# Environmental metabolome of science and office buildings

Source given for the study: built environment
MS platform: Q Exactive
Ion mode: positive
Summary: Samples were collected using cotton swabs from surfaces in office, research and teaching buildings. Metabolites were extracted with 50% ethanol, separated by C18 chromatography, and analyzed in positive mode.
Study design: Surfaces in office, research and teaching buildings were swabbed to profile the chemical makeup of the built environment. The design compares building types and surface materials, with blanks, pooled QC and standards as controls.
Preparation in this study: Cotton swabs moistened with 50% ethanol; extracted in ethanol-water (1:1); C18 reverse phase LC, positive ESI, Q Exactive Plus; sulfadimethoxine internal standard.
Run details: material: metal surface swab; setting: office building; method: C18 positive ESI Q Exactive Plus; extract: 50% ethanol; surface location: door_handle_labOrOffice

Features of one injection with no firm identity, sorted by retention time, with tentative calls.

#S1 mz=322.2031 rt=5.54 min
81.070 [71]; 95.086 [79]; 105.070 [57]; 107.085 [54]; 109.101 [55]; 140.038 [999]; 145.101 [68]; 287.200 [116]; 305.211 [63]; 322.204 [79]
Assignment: Low-mass fragments fit 145.101 C11H13+, 109.101 C8H13+, 107.085 C8H11+, 105.070 C8H9+, 95.086 C7H11+, 81.070 C6H9+.

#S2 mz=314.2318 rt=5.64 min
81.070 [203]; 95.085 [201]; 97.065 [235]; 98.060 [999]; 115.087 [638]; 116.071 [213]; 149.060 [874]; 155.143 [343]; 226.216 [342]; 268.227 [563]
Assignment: Best ion formula, uncertain: C17H32NO4+. Estimated probability 0.81.
Assigned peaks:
- 268.227 C16H30NO2+
- 226.216 C14H28NO+
- 155.143 C10H19O+
- 149.060 C9H9O2+
- 116.071 C5H10NO2+
- 98.060 C5H8NO+
- 97.065 C6H9O+
- 95.085 C7H11+
- 81.070 C6H9+

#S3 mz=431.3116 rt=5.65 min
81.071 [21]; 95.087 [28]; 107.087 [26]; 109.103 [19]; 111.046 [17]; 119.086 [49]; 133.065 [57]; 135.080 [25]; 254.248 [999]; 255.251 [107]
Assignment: Formula candidates: C22H43N2O6+, score 0.14.

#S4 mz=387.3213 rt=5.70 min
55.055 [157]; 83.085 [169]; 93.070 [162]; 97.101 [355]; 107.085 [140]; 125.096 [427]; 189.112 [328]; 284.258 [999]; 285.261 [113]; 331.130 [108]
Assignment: Best ion formula, uncertain: C21H43N2O4+. Estimated probability 0.75.
Assigned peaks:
- 284.258 C17H34NO2+
- 189.112 C9H17O4+
- 125.096 C8H13O+
- 107.085 C8H11+
- 97.101 C7H13+
- 93.070 C7H9+
- 83.085 C6H11+
- 55.055 C4H7+

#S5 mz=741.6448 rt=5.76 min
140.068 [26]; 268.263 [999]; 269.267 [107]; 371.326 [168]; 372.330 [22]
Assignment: Best ion formula, uncertain: C42H85N4O6+. Estimated probability 0.81.
Structure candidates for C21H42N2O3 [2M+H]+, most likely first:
- Myristamidopropyl betaine, CCCCCCCCCCCCCC(=O)NCCC[N+](C)(C)CC(=O)[O-], p=30%
- something else, p=70%
Assigned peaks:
- 371.326 C21H43N2O3+
- 268.263 C17H34NO+

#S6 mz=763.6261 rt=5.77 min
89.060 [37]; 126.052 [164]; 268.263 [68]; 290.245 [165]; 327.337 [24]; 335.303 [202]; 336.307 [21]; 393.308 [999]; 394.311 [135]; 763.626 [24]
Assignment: Best ion formula, uncertain: C42H84N4NaO6+. Estimated probability 0.80.
Assigned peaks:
- 763.626 precursor
- 393.308 C21H42N2NaO3+
- 335.303 C19H40N2NaO+
- 290.245 C17H33NNaO+
- 268.263 C17H34NO+
- 126.052 C4H9NNaO2+

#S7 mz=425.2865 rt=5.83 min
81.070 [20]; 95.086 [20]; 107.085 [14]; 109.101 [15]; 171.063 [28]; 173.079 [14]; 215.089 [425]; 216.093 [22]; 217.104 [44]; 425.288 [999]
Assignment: Ion C22H42NaO6+, likely [M+Na]+ of C22H42O6; structure open. A better scan would help confirm this. Estimated probability 0.70.
Assigned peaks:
- 425.288 precursor
- 217.104 C8H18NaO5+
- 215.089 C8H16NaO5+
- 171.063 C6H12NaO4+
- 95.086 C7H11+
- 81.070 C6H9+

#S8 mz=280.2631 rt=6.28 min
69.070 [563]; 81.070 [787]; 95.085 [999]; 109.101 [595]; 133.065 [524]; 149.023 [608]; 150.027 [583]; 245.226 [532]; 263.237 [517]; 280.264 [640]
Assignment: The ion is C18H34NO+. Likely class: Fatty Acyls. Estimated probability 1.00.
Assigned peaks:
- 280.264 precursor
- 263.237 C18H31O+
- 245.226 C18H29+
- 109.101 C8H13+
- 95.085 C7H11+
- 81.070 C6H9+
- 69.070 C5H9+

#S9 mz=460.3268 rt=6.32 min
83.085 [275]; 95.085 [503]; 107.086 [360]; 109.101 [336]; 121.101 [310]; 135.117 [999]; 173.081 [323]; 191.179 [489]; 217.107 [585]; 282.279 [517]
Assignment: Best ion formula, uncertain: C24H46NO7+. Estimated probability 0.85.
Assigned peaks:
- 282.279 C18H36NO+
- 217.107 C10H17O5+
- 191.179 C14H23+
- 173.081 C8H13O4+
- 135.117 C10H15+
- 121.101 C9H13+
- 109.101 C8H13+
- 107.086 C8H11+
- 95.085 C7H11+
- 83.085 C6H11+

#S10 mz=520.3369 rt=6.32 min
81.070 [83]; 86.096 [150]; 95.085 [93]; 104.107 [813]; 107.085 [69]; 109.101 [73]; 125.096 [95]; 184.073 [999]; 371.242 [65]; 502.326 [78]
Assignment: Ion C26H51NO7P+, likely [M+H]+ of C26H50NO7P; structure open. Likely class: Glycerophospholipids. Estimated probability 0.93.
Assigned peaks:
- 184.073 C5H15NO4P+
- 125.096 C8H13O+
- 109.101 C8H13+
- 107.085 C8H11+
- 104.107 C5H14NO+
- 95.085 C7H11+
- 86.096 C5H12N+
- 81.070 C6H9+

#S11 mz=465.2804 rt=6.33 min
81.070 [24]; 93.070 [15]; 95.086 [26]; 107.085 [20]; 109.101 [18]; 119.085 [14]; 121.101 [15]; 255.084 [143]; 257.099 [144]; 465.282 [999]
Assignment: Best ion formula, uncertain: C24H42NaO7+. Another ion of the same compound would help confirm this. Estimated probability 0.72.
Assigned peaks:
- 465.282 precursor
- 257.099 C10H18NaO6+
- 255.084 C10H16NaO6+
- 121.101 C9H13+
- 119.085 C9H11+
- 109.101 C8H13+
- 107.085 C8H11+
- 95.086 C7H11+
- 93.070 C7H9+
- 81.070 C6H9+

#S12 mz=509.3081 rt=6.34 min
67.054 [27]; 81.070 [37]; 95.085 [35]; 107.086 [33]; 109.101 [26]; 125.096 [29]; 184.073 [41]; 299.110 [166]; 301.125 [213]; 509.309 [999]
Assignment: Best ion formula, uncertain: C26H46NaO8+. Estimated probability 0.56.
Assigned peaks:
- 509.309 precursor
- 301.125 C12H22NaO7+
- 299.110 C12H20NaO7+
- 184.073 C9H12O4+•
- 125.096 C8H13O+
- 109.101 C8H13+
- 107.086 C8H11+
- 95.085 C7H11+
- 81.070 C6H9+
- 67.054 C5H7+

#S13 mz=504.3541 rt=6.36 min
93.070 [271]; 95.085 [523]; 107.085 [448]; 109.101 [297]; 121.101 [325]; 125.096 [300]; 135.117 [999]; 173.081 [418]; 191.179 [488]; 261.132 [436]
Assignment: Low-mass fragments fit 173.081 C8H13O4+, 135.117 C10H15+, 125.096 C8H13O+, 121.101 C9H13+, 109.101 C8H13+, 107.085 C8H11+, 95.085 C7H11+, 93.070 C7H9+. Formula candidates: C26H50NO8+, score 0.34. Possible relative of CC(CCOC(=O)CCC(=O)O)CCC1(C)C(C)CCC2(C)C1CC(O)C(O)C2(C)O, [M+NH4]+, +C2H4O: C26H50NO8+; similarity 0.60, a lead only.

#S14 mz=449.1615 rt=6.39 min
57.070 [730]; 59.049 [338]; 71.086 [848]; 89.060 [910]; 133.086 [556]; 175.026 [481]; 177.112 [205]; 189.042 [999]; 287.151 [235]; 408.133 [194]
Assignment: Low-mass fragments fit 133.086 C6H13O3+, 89.060 C4H9O2+, 71.086 C5H11+, 59.049 C3H7O+, 57.070 C4H9+. Often a marker: 133.086 (polyethylene glycol unit), 89.060 (polyethylene glycol unit); isomers are possible.

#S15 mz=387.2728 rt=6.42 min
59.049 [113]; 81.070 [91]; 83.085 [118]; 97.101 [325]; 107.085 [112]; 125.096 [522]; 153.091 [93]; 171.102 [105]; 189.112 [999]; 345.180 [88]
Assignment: Ion C21H39O6+, likely [M+H]+ of C21H38O6; structure open. Estimated probability 0.77.
Assigned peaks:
- 189.112 C9H17O4+
- 171.102 C9H15O3+
- 153.091 C9H13O2+
- 125.096 C8H13O+
- 107.085 C8H11+
- 97.101 C7H13+
- 83.085 C6H11+
- 81.070 C6H9+
- 59.049 C3H7O+

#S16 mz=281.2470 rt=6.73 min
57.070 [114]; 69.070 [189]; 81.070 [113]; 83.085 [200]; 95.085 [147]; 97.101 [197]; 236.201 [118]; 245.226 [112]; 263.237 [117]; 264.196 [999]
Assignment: The ion is C18H33O2+. Likely class: Fatty Acyls. Estimated probability 1.00.
Assigned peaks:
- 263.237 C18H31O+
- 245.226 C18H29+
- 97.101 C7H13+
- 95.085 C7H11+
- 83.085 C6H11+
- 81.070 C6H9+
- 69.070 C5H9+
- 57.070 C4H9+

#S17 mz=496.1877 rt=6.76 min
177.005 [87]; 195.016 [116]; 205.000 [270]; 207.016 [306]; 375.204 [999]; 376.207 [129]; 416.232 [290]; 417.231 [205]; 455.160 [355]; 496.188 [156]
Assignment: Precursor loses SO3 to 416.232.

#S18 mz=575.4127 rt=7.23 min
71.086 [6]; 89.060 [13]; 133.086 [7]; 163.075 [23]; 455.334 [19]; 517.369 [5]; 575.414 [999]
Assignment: [M+Na]+ of C29H60O9; a weak lead is CCCCCCCCCCCCCOCCOCCOCCOCCOCCOCCOCCOCCO or something close to it. Another ion of the same compound would help confirm this. Estimated probability 0.52.
Assigned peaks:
- 575.414 precursor
- 517.369 C26H54NaO8+
- 455.334 C24H48NaO6+
- 163.075 C10H11O2+
- 133.086 C6H13O3+
- 89.060 C4H9O2+
- 71.086 C5H11+

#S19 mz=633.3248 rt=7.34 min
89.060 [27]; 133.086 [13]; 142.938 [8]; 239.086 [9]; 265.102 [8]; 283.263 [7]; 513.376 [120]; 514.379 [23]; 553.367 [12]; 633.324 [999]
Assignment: Precursor loses SO3 to 553.367. Low-mass fragments fit 133.086 C6H13O3+, 89.060 C4H9O2+. Often a marker: 89.060 (polyethylene glycol unit); isomers are possible.

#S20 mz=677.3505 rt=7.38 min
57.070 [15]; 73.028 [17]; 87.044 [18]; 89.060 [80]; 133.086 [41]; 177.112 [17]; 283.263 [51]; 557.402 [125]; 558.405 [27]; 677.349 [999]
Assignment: Low-mass fragments fit 133.086 C6H13O3+, 89.060 C4H9O2+, 87.044 C4H7O2+, 73.028 C3H5O2+, 57.070 C4H9+. Often a marker: 133.086 (polyethylene glycol unit), 89.060 (polyethylene glycol unit); isomers are possible.

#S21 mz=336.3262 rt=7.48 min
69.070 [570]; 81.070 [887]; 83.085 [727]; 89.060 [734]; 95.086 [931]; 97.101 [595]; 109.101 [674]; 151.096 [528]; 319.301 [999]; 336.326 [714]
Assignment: Best ion formula, uncertain: C22H42NO+. Estimated probability 0.87.
Assigned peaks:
- 336.326 precursor
- 109.101 C8H13+
- 97.101 C7H13+
- 95.086 C7H11+
- 83.085 C6H11+
- 81.070 C6H9+
- 69.070 C5H9+

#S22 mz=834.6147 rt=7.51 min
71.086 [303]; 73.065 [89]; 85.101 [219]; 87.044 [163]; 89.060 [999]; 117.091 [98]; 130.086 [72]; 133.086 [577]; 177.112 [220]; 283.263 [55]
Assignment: [M+NH4]+ of C41H84O15; a weak lead is CCCCCCCCCCCCCOCCOCCOCCOCCOCCOCCOCCOCCOCCOCCOCCOCCOCCOCCO or something close to it. Likely class: Organooxygen compounds. Estimated probability 0.52.
Structure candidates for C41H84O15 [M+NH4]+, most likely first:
- CCCCCCCCCCCCCOCCOCCOCCOCCOCCOCCOCCOCCOCCOCCOCCOCCOCCOCCO, p=41%
- CC(C)CCCCCCCCCCOCCOCCOCCOCCOCCOCCOCCOCCOCCOCCOCCOCCOCCOCCO, p=13%
- something else, p=46%
Assigned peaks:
- 283.263 C18H35O2+
- 177.112 C8H17O4+
- 133.086 C6H13O3+
- 117.091 C6H13O2+
- 89.060 C4H9O2+
- 87.044 C4H7O2+
- 85.101 C6H13+
- 73.065 C4H9O+
- 71.086 C5H11+

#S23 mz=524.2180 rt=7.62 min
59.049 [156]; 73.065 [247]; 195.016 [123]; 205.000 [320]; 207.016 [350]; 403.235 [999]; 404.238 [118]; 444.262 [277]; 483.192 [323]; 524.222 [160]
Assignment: Precursor loses SO3 to 444.262. Low-mass fragments fit 73.065 C4H9O+, 59.049 C3H7O+.

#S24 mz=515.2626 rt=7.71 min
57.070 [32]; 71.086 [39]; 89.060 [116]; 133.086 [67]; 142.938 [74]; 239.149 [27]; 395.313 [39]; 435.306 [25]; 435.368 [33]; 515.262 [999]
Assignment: Precursor loses SO3 to 435.306. Low-mass fragments fit 133.086 C6H13O3+, 89.060 C4H9O2+, 71.086 C5H11+, 57.070 C4H9+. Often a marker: 133.086 (polyethylene glycol unit), 89.060 (polyethylene glycol unit); isomers are possible.

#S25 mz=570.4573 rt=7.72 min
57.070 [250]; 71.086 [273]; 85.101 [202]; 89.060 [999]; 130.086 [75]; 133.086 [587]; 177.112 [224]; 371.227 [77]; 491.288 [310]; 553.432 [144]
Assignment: Ion C29H64NO9+, likely [M+NH4]+ of C29H60O9; structure open. Likely class: Organooxygen compounds. Estimated probability 0.96.
Structure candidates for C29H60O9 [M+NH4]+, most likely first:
- CCCCCCCCCCCCCOCCOCCOCCOCCOCCOCCOCCOCCO, p=22%
- CCCCCCCCCCCC(C)OCCOCCOCCOCCOCCOCCOCCOCCO, p=15%
- something else, p=63%
Assigned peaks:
- 553.432 C29H61O9+
- 371.227 C16H35O9+
- 177.112 C8H17O4+
- 133.086 C6H13O3+
- 89.060 C4H9O2+
- 85.101 C6H13+
- 71.086 C5H11+
- 57.070 C4H9+

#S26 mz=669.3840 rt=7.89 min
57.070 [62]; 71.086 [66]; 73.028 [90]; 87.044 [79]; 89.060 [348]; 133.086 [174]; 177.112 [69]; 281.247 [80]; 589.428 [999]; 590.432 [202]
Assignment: Best ion formula, uncertain: C30H62NaO12S+. Another ion of the same compound would help confirm this. Estimated probability 0.64.
Assigned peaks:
- 589.428 C30H62NaO9+
- 281.247 C18H33O2+
- 177.112 C8H17O4+
- 133.086 C6H13O3+
- 89.060 C4H9O2+
- 87.044 C4H7O2+
- 73.028 C3H5O2+
- 71.086 C5H11+
- 57.070 C4H9+

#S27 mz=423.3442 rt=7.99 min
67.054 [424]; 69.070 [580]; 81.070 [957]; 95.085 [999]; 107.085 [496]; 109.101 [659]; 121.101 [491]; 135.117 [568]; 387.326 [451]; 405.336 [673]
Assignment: Low-mass fragments fit 135.117 C10H15+, 121.101 C9H13+, 109.101 C8H13+, 107.085 C8H11+, 95.085 C7H11+, 81.070 C6H9+, 69.070 C5H9+, 67.054 C5H7+.

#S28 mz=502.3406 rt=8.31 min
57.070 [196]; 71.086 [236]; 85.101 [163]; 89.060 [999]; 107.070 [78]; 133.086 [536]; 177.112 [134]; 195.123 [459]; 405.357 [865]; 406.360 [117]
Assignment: [M+NH4]+ of C23H48O8S; a weak lead is CCCCCCCCCCCCCCCOCCOCCOCCOCCOS(=O)(=O)O or something close to it. Estimated probability 0.68.
Structure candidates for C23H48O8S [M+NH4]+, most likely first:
- CCCCCCCCCCCCCCCOCCOCCOCCOCCOS(=O)(=O)O, p=68%
- something else, p=32%
Assigned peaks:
- 405.357 C23H49O5+
- 195.123 C8H19O5+
- 177.112 C8H17O4+
- 133.086 C6H13O3+
- 107.070 C4H11O3+
- 89.060 C4H9O2+
- 85.101 C6H13+
- 71.086 C5H11+
- 57.070 C4H9+

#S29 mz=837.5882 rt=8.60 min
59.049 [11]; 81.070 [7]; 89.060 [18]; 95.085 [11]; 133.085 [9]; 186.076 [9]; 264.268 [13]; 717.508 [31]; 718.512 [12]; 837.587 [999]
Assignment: Best ion formula, uncertain: C42H86NaO14+. Another ion of the same compound would help confirm this.

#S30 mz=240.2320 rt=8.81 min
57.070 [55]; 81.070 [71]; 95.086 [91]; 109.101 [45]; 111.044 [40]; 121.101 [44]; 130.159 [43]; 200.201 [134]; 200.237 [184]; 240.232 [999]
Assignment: Best ion formula, uncertain: C15H30NO+. Estimated probability 0.81.
Assigned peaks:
- 240.232 precursor
- 200.201 C12H26NO+
- 130.159 C8H20N+
- 121.101 C9H13+
- 109.101 C8H13+
- 95.086 C7H11+
- 81.070 C6H9+
- 57.070 C4H9+

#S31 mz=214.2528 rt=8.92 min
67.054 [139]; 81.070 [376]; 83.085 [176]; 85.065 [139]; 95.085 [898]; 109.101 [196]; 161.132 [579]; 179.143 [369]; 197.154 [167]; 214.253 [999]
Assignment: Best ion formula, uncertain: C14H32N+.

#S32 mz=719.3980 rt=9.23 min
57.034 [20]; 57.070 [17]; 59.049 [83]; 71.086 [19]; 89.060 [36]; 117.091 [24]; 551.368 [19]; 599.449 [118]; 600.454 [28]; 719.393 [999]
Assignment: Low-mass fragments fit 117.091 C6H13O2+, 89.060 C4H9O2+, 71.086 C5H11+, 59.049 C3H7O+, 57.070 C4H9+, 57.034 C3H5O+. Often a marker: 89.060 (polyethylene glycol unit); isomers are possible.

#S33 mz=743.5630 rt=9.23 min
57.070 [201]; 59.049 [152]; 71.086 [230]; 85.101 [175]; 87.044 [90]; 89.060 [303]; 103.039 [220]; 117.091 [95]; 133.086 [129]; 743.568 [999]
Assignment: Low-mass fragments fit 133.086 C6H13O3+, 117.091 C6H13O2+, 103.039 C4H7O3+, 89.060 C4H9O2+, 87.044 C4H7O2+, 85.101 C6H13+, 71.086 C5H11+, 59.049 C3H7O+, 57.070 C4H9+. Often a marker: 133.086 (polyethylene glycol unit), 89.060 (polyethylene glycol unit); isomers are possible.

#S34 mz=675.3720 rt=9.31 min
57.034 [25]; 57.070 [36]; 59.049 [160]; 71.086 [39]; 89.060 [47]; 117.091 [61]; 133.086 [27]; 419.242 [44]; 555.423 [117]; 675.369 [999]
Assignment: Low-mass fragments fit 133.086 C6H13O3+, 117.091 C6H13O2+, 89.060 C4H9O2+, 71.086 C5H11+, 59.049 C3H7O+, 57.070 C4H9+, 57.034 C3H5O+. Often a marker: 133.086 (polyethylene glycol unit), 89.060 (polyethylene glycol unit); isomers are possible.
